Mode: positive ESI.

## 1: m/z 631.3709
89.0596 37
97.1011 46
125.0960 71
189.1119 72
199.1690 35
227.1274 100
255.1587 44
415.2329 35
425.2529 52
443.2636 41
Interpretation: Best ion formula, uncertain: C32H55O12+. It comes off at 6.2 min.
Peak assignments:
- 89.0596 C4H9O2+
- 97.1011 C7H13+
- 125.0960 C8H13O+
- 189.1119 C9H17O4+
- 199.1690 C12H23O2+
- 227.1274 C12H19O4+
- 255.1587 C14H23O4+
- 415.2329 C21H35O8+
- 425.2529 C23H37O7+
- 443.2636 C23H39O8+

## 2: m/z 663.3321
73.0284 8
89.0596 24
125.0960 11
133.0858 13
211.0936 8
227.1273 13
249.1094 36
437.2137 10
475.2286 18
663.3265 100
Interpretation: Small ions: 133.0858 C6H13O3+, 125.0960 C8H13O+, 89.0596 C4H9O2+, 73.0284 C3H5O2+. Commonly read as 133.0858 (polyethylene glycol unit), 89.0596 (polyethylene glycol unit), though other structures fit. It comes off at 6.2 min.

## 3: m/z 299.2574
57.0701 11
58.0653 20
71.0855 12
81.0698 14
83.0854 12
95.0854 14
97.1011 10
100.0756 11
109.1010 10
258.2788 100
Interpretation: Ion formula C18H35O3+; adduct and structure open. Some main peaks are unassigned, so the spectrum may be mixed. It comes off at 6.2 min.

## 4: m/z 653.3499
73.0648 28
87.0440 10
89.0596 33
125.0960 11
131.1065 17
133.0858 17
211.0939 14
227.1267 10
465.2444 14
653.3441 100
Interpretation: Small ions: 133.0858 C6H13O3+, 131.1065 C7H15O2+, 125.0960 C8H13O+, 89.0596 C4H9O2+, 87.0440 C4H7O2+, 73.0648 C4H9O+. Commonly read as 133.0858 (polyethylene glycol unit), 89.0596 (polyethylene glycol unit), though other structures fit. Formula candidates: C32H54NaO12+ 0.21. It comes off at 6.2 min.

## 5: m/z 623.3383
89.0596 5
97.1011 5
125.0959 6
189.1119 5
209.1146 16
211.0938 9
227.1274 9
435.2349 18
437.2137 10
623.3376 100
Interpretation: C31H52NaO11+; most likely C31H52O11 as [M+Na]+. No structure assigned. (p = 0.80). It comes off at 6.2 min.
Peak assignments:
- 89.0596 C4H9O2+
- 97.1011 C7H13+
- 125.0959 C8H13O+
- 189.1119 C9H17O4+
- 209.1146 C10H18NaO3+
- 211.0938 C9H16NaO4+
- 227.1274 C12H19O4+
- 435.2349 C22H36NaO7+
- 437.2137 C21H34NaO8+
- 623.3376 C31H52NaO11+ (precursor)

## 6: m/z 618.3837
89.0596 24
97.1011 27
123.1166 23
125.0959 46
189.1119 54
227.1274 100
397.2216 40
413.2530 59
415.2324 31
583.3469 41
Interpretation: Best ion formula, uncertain: C31H56NO11+. It comes off at 6.2 min.
Peak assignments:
- 89.0596 C4H9O2+
- 97.1011 C7H13+
- 123.1166 C9H15+
- 125.0959 C8H13O+
- 189.1119 C9H17O4+
- 227.1274 C12H19O4+
- 397.2216 C21H33O7+
- 413.2530 C22H37O7+
- 415.2324 C21H35O8+
- 583.3469 C31H51O10+

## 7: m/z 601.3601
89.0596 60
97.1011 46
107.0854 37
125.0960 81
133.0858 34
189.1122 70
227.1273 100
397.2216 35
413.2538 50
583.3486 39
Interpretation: Best ion formula, uncertain: C31H53O11+. Another ion of the same compound would help confirm this. (p = 0.55). It comes off at 6.2 min.
Peak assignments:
- 89.0596 C4H9O2+
- 97.1011 C7H13+
- 107.0854 C8H11+
- 125.0960 C8H13O+
- 133.0858 C6H13O3+
- 189.1122 C9H17O4+
- 227.1273 C12H19O4+
- 397.2216 C21H33O7+
- 413.2538 C22H37O7+
- 583.3486 C31H51O10+

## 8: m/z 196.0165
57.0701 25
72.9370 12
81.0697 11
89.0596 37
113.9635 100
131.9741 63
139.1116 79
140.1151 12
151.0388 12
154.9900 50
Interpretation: Reads as iron adduct ion (FeC6H10N3O+). A better scan would help confirm this. (p = 0.72). It comes off at 6.3 min.

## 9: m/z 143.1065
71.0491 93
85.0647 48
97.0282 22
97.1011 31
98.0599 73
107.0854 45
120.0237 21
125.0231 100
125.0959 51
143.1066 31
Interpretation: Precursor loses H2O to 125.0959, 2 H2O to 107.0854, CH2O2 to 97.1011. Small ions: 125.0959 C8H13O+, 98.0599 C5H8NO+, 97.1011 C7H13+, 85.0647 C5H9O+, 71.0491 C4H7O+. It comes off at 6.3 min.

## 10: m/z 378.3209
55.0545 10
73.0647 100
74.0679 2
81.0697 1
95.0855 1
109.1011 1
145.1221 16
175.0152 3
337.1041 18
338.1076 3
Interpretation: Best ion formula, uncertain: C20H44NO5+. (p = 0.77). It comes off at 6.3 min.
Peak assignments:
- 55.0545 C4H7+
- 73.0647 C4H9O+
- 145.1221 C8H17O2+

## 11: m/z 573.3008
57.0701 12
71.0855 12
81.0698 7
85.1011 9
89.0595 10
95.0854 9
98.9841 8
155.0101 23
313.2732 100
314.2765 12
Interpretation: Likely the lipid LPI 16:0 (C25H49O12P, [M+H]+). (p = 0.76). It comes off at 6.3 min.
Peak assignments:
- 57.0701 C4H9+
- 71.0855 C5H11+
- 81.0698 C6H9+
- 85.1011 C6H13+
- 89.0595 C4H9O2+
- 95.0854 C7H11+
- 98.9841 H4O4P+
- 155.0101 C3H8O5P+
- 313.2732 C19H37O3+

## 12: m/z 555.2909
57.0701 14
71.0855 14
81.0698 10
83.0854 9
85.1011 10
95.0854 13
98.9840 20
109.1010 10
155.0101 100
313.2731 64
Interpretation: Likely the lipid LPI 16:0 (C25H49O12P, [M+H-H2O]+). (p = 0.83). It comes off at 6.3 min.
Peak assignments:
- 57.0701 C4H9+
- 71.0855 C5H11+
- 81.0698 C6H9+
- 83.0854 C6H11+
- 85.1011 C6H13+
- 95.0854 C7H11+
- 98.9840 H4O4P+
- 109.1010 C8H13+
- 155.0101 C3H8O5P+
- 313.2731 C19H37O3+

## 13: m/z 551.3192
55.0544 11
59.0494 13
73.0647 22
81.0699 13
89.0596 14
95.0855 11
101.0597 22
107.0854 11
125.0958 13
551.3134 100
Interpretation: Small ions: 125.0958 C8H13O+, 107.0854 C8H11+, 101.0597 C5H9O2+, 95.0855 C7H11+, 89.0596 C4H9O2+, 81.0699 C6H9+, 73.0647 C4H9O+, 59.0494 C3H7O+, 55.0544 C4H7+. Commonly read as 89.0596 (polyethylene glycol unit), though other structures fit. It comes off at 6.3 min.

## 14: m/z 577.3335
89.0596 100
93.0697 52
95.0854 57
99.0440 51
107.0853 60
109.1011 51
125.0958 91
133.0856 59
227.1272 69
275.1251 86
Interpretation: C30H50NaO9+; most likely C30H50O9 as [M+Na]+. No structure assigned. A better scan would help confirm this. (p = 0.71). It comes off at 6.3 min.
Peak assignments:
- 89.0596 C4H9O2+
- 93.0697 C7H9+
- 95.0854 C7H11+
- 99.0440 C5H7O2+
- 107.0853 C8H11+
- 109.1011 C8H13+
- 125.0958 C8H13O+
- 133.0856 C6H13O3+
- 227.1272 C12H19O4+
- 275.1251 C14H20NaO4+

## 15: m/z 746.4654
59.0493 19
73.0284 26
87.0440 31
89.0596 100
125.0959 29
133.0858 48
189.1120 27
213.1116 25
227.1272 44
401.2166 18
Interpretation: Small ions: 133.0858 C6H13O3+, 125.0959 C8H13O+, 89.0596 C4H9O2+, 87.0440 C4H7O2+, 73.0284 C3H5O2+, 59.0493 C3H7O+. Commonly read as 133.0858 (polyethylene glycol unit), 89.0596 (polyethylene glycol unit), though other structures fit. Formula candidates: C38H68NO13+ 0.18. It comes off at 6.3 min.

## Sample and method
Source given for the study: built environment
MS platform: Q Exactive
Surface location: couch_Rarmrest
Extract: 50% ethanol
Material: wood surface swab
Method: C18 positive ESI Q Exactive Plus
Setting: office building
Data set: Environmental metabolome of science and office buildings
